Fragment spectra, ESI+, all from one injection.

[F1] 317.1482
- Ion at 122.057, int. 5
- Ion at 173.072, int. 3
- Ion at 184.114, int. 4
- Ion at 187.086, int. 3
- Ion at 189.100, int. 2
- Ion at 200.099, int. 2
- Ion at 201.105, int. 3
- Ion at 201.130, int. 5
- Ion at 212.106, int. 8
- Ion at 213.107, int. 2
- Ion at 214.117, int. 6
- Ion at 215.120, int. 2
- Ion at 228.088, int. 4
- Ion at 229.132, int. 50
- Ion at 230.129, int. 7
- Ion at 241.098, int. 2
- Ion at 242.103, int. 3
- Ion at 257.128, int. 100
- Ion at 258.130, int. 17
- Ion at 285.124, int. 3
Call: C17H21N2O4+; most likely C17H20N2O4 as [M+H]+. No structure assigned. It comes off at 3.9 min.
Peak formulas, by exact mass: 184.114 = C13H14N+; 212.106 = C14H14NO+; 229.132 = C14H17N2O+ (loss of C3H4O3); 257.128 = C15H17N2O2+ (loss of C2H4O2)

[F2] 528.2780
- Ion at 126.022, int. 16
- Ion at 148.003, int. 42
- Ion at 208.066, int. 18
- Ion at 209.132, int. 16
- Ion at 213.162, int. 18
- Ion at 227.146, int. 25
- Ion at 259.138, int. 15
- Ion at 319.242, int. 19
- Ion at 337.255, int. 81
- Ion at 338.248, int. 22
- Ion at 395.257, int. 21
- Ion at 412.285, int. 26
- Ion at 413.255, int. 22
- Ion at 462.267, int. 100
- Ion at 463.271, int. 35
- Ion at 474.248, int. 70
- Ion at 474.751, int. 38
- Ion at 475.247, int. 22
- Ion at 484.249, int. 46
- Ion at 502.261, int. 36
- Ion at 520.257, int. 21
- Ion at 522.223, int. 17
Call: Neutral losses: 3 H2O to 474.248. It comes off at 4.0 min.

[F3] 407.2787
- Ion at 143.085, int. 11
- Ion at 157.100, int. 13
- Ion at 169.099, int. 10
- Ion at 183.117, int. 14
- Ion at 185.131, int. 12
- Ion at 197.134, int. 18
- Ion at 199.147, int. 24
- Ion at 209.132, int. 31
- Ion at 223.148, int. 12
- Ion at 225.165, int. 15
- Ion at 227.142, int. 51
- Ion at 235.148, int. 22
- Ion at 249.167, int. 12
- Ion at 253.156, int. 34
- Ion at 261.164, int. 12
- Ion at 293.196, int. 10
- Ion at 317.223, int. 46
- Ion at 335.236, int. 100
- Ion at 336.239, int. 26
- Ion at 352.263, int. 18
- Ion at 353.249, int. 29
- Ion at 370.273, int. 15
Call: [M+H]+ of C24H38O5; a weak lead is 7-Ketodeoxycholic acid, CC(CCC(=O)O)C1CCC2C3C(=O)CC4CC(O)CCC4(C)C3CC(O)C12C or something close to it. It comes off at 4.3 min.
Peak formulas, by exact mass: 143.085 = C11H11+; 157.100 = C12H13+; 169.099 = C13H13+; 183.117 = C14H15+; 185.131 = C14H17+; 197.134 = C15H17+; 199.147 = C15H19+; 209.132 = C16H17+; 223.148 = C17H19+; 249.167 = C12H25O5+; 317.223 = C24H29+ (loss of H10O5); 335.236 = C24H31O+ (loss of H8O4); 353.249 = C24H33O2+ (loss of 3 H2O)
Candidates for C24H38O5 [M+H]+, with the chance of each: 7-Ketodeoxycholic acid, CC(CCC(=O)O)C1CCC2C3C(=O)CC4CC(O)CCC4(C)C3CC(O)C12C (0.49); CC(CCC(=O)O)C1CC(=O)C2C3CCC4CC(O)CCC4(C)C3CC(O)C12C (0.05); not listed (0.46)

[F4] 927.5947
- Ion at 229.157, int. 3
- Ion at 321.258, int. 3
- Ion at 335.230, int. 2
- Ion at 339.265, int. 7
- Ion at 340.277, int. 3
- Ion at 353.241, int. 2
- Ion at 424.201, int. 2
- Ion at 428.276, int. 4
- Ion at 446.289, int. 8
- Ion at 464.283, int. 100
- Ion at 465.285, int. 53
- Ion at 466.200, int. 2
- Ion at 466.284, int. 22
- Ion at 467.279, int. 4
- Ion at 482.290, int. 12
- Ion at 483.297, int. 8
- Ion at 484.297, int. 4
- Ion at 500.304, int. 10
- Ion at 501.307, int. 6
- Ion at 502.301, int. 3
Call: Tentative composition C52H83N2O12+. This scan alone may not settle the call. It comes off at 4.3 min.
Peak formulas, by exact mass: 428.276 = C26H38NO4+; 446.289 = C26H40NO5+
Candidates for C26H41NO6 [2M+H]+, with the chance of each: 7-oxo-glycodeoxycholate, CC(CCC(=O)NCC(=O)O)C1CCC2C3C(=O)CC4CC(O)CCC4(C)C3CC(O)C12C (0.29); not listed (0.71)

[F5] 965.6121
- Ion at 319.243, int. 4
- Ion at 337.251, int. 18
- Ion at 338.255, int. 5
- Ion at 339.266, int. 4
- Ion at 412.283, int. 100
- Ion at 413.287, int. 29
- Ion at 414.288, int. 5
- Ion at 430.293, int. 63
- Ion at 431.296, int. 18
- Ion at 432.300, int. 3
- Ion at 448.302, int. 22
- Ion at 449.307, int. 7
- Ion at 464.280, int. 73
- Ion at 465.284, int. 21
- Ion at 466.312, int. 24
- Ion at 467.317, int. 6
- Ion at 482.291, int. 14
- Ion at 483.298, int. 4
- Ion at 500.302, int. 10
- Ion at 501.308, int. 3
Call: C54H93O10S2+; most likely C27H46O5S as [2M+H]+. No structure assigned. Likely class: Steroids and steroid derivatives. This ion alone may not settle the call. It comes off at 4.6 min.

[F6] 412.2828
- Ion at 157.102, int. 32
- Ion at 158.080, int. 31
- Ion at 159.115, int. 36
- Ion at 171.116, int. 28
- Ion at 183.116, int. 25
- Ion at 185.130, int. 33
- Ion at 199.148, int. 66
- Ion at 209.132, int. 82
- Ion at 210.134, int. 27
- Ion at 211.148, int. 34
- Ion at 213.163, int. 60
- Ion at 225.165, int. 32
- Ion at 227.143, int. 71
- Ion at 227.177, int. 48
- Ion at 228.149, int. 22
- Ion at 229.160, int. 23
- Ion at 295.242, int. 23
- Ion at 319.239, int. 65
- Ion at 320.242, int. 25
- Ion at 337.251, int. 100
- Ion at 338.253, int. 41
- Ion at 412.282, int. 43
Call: C26H38NO3+; most likely C26H41NO5 as [M+H-2H2O]+. No structure assigned. It comes off at 4.6 min.
Peak formulas, by exact mass: 157.102 = C12H13+; 158.080 = C7H12NO3+; 159.115 = C12H15+; 171.116 = C13H15+; 183.116 = C14H15+; 185.130 = C14H17+; 199.148 = C15H19+; 209.132 = C16H17+; 211.148 = C16H19+; 213.163 = C16H21+; 225.165 = C17H21+; 227.143 = C16H19O+; 227.177 = C17H23+; 229.160 = C16H21O+; 295.242 = C22H31+; 319.239 = C24H31+ (loss of C2H7NO3); 337.251 = C24H33O+ (loss of C2H5NO2); 412.282 = C26H38NO3+ precursor

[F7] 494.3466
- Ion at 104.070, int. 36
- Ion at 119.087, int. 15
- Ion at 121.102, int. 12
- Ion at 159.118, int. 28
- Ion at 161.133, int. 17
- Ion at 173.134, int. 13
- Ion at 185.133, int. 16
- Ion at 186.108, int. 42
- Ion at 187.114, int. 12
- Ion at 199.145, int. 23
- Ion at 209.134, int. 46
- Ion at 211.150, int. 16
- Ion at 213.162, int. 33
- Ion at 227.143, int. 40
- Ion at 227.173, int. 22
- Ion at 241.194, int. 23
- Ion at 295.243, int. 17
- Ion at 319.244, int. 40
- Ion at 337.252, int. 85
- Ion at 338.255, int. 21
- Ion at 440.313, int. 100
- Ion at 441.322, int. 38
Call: [M+H]+ of C28H47NO6; a weak lead is CCOC(=O)CNC(=O)CCC(C)C1CCC2C3C(O)CC4CC(O)CCC4(C)C3CC(O)C12C or something close to it. It comes off at 4.6 min.
Peak formulas, by exact mass: 104.070 = C4H10NO2+; 119.087 = C9H11+; 121.102 = C9H13+; 159.118 = C12H15+; 161.133 = C12H17+; 185.133 = C14H17+; 199.145 = C15H19+; 209.134 = C16H17+; 213.162 = C16H21+; 227.143 = C16H19O+; 241.194 = C18H25+; 319.244 = C17H35O5+; 440.313 = C28H42NO3+ (loss of 3 H2O); 441.322 = C25H45O6+ (loss of C3H3N)
Candidates for C28H47NO6 [M+H]+, with the chance of each: CCOC(=O)CNC(=O)CCC(C)C1CCC2C3C(O)CC4CC(O)CCC4(C)C3CC(O)C12C (0.31); not listed (0.69)

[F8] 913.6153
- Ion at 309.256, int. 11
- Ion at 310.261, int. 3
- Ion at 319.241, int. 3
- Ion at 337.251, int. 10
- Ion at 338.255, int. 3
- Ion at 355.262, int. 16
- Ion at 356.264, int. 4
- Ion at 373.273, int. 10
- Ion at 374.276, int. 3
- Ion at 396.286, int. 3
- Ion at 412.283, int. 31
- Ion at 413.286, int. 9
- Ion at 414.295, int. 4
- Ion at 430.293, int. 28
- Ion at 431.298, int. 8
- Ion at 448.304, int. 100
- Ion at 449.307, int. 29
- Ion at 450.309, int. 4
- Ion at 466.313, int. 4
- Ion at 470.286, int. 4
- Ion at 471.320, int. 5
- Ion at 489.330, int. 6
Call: Tentative composition C52H85N2O11+. This scan alone may not settle the call. It comes off at 4.8 min.
Peak formulas, by exact mass: 412.283 = C26H38NO3+; 430.293 = C26H40NO4+
Candidates for C52H84N2O11 [M+H]+, with the chance of each: CC(CCC(=O)NCC(=O)OC1CCC2(C)C(C1)CC(O)C1C2CC(O)C2(C)C(C(C)CCC(=O)NCC(=O)O)CCC12)C1CCC2C3C(O)CC4CC(O)CCC4(C)C3CC(O)C12C (0.32); not listed (0.68)

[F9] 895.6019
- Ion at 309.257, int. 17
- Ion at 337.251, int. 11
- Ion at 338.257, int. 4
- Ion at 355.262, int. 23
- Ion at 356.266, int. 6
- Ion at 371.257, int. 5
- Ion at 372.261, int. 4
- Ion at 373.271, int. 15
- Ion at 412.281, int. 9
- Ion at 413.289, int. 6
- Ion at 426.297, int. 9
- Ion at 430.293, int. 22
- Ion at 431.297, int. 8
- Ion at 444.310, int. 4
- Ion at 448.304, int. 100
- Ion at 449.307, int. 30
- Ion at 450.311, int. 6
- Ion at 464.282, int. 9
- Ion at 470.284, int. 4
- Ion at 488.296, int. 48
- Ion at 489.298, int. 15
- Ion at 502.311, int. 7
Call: Tentative composition C52H83N2O10+. Likely class: Steroids and steroid derivatives. It comes off at 4.8 min.
Peak formulas, by exact mass: 309.257 = C23H33+; 355.262 = C24H35O2+; 426.297 = C27H40NO3+; 430.293 = C26H40NO4+; 444.310 = C27H42NO4+; 448.304 = C26H42NO5+; 502.311 = C29H44NO6+

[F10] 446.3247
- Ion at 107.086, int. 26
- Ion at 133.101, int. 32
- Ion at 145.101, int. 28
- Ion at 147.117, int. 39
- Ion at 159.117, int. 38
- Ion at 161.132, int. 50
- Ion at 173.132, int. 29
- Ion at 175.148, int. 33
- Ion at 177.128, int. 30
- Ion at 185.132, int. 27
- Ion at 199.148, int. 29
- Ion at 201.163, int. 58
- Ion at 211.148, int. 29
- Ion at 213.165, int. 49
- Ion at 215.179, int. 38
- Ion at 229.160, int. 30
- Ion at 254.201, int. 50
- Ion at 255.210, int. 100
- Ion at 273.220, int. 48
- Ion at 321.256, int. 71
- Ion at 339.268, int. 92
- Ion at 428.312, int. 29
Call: Likely Alanine conjugated chenodeoxycholic acid, CC(NC(=O)CCC(C)C1CCC2C3C(O)CC4CC(O)CCC4(C)C3CCC12C)C(=O)O or a close isomer (C27H45NO5, [M+H-H2O]+). It comes off at 5.4 min.
Peak formulas, by exact mass: 107.086 = C8H11+; 133.101 = C10H13+; 145.101 = C11H13+; 147.117 = C11H15+; 159.117 = C12H15+; 161.132 = C12H17+; 173.132 = C13H17+; 175.148 = C13H19+; 177.128 = C12H17O+; 185.132 = C14H17+; 199.148 = C15H19+; 201.163 = C15H21+; 211.148 = C16H19+; 213.165 = C16H21+; 215.179 = C16H23+; 229.160 = C16H21O+; 255.210 = C19H27+; 273.220 = C19H29O+; 321.256 = C24H33+; 339.268 = C24H35O+; 428.312 = C27H42NO3+ (loss of H2O)

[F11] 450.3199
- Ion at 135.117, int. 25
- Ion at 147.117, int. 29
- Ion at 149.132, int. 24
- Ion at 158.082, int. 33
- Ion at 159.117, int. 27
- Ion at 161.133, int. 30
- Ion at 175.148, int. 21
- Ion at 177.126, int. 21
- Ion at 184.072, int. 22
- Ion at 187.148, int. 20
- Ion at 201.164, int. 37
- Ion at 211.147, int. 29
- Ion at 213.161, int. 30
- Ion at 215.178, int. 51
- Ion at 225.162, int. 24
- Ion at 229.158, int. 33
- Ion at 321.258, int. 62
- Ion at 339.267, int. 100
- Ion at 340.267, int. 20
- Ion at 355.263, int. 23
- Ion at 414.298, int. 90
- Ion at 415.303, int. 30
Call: Likely Glycoursodeoxycholic acid, CC(CCC(=O)NCC(=O)O)C1CCC2C3C(O)CC4CC(O)CCC4(C)C3CCC12C (C26H43NO5, [M+H]+). It comes off at 5.6 min.
Peak formulas, by exact mass: 135.117 = C10H15+; 147.117 = C11H15+; 149.132 = C11H17+; 158.082 = C7H12NO3+ (*C(C)CCC(=O)NCC(=O)O); 159.117 = C12H15+; 161.133 = C12H17+; 175.148 = C13H19+; 177.126 = C12H17O+; 187.148 = C14H19+; 201.164 = C15H21+; 211.147 = C16H19+; 213.161 = C16H21+; 215.178 = C16H23+; 225.162 = C17H21+; 229.158 = C16H21O+; 321.258 = C24H33+; 339.267 = C24H35O+; 355.263 = C24H35O2+ (loss of C2H9NO3); 414.298 = C26H40NO3+ (loss of 2 H2O)
Candidates for C26H43NO5 [M+H]+, with the chance of each: Glycoursodeoxycholic acid, CC(CCC(=O)NCC(=O)O)C1CCC2C3C(O)CC4CC(O)CCC4(C)C3CCC12C (0.81); glycodeoxycholic acid, CC(CCC(=O)NCC(=O)O)C1CCC2C3CCC4CC(O)CCC4(C)C3CC(O)C12C (0.03); not listed (0.16)

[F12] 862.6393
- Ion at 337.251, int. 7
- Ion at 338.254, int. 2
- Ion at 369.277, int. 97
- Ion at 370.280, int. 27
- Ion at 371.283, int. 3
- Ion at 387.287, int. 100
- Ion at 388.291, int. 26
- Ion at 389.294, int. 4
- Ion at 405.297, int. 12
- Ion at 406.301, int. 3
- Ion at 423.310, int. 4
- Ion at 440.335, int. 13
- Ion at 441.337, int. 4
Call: Tentative composition C50H88NO10+. This ion alone may not settle the call. It comes off at 5.7 min.
Peak formulas, by exact mass: 337.251 = C24H33O+; 369.277 = C25H37O2+; 387.287 = C25H39O3+; 405.297 = C25H41O4+

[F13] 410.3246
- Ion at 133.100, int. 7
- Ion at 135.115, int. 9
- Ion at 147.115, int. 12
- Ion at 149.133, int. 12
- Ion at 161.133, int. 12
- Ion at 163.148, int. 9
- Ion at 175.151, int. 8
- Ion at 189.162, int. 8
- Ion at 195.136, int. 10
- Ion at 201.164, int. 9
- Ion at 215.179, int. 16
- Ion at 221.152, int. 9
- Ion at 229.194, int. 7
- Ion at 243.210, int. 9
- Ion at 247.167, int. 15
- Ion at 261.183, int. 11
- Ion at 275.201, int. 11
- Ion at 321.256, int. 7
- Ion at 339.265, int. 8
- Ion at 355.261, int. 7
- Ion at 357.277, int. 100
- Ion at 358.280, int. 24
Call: The ion is C24H44NO4+. It comes off at 5.7 min.
Peak formulas, by exact mass: 133.100 = C10H13+; 135.115 = C10H15+; 147.115 = C11H15+; 149.133 = C11H17+; 161.133 = C12H17+; 163.148 = C12H19+; 189.162 = C14H21+; 195.136 = C12H19O2+; 201.164 = C15H21+; 215.179 = C16H23+; 221.152 = C14H21O2+; 321.256 = C24H33+ (loss of H11NO4); 339.265 = C24H35O+ (loss of H9NO3); 357.277 = C24H37O2+ (loss of 2 H2O + NH3)
Candidates for C24H40O4 [M+NH4]+, with the chance of each: Deoxycholic acid, CC(CCC(=O)O)C1CCC2C3CCC4CC(O)CCC4(C)C3CC(O)C12C (0.07); Isodeoxycholic acid, CC(CCC(=O)O)C1CCC2C3C(O)CC4CCCCC4(C)C3CC(O)C12C (0.04); not listed (0.89)

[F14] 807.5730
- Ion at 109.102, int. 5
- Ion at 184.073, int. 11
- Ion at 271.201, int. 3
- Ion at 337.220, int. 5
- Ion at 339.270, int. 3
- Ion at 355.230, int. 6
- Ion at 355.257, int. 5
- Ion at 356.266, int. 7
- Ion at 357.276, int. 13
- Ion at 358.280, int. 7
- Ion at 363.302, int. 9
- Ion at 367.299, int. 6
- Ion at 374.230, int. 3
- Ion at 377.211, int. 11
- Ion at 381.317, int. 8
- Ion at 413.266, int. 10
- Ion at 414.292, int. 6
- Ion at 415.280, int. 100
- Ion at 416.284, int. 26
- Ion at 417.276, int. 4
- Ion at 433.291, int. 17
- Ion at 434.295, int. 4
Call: Tentative composition C48H80NaO8+. It comes off at 5.7 min.
Peak formulas, by exact mass: 109.102 = C8H13+; 337.220 = C16H33O7+; 355.230 = C16H35O8+; 355.257 = C22H36NaO2+; 381.317 = C27H41O+

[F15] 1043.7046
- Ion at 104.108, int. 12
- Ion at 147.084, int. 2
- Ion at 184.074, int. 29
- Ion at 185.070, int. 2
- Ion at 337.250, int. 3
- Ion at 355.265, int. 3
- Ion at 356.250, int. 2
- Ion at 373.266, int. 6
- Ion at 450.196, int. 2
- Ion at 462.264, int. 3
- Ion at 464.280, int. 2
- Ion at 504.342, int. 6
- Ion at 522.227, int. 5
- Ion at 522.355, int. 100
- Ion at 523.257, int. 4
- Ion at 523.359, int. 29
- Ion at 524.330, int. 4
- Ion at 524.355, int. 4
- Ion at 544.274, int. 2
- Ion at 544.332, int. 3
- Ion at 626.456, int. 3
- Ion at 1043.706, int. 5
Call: The ion is C52H105N2O14P2+. Some main peaks are unassigned, so the spectrum may be mixed. It comes off at 6.1 min.

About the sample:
Source given for the study: animalia
MS platform: maXis
Preparation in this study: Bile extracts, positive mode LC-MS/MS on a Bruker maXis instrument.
This injection: method: positive mode LC-MS/MS, maXis; material: bile
Dataset: Bile Extracts from over 1600 animals Positive mode
Tags: Bile Acids, Animals, Bile Salts
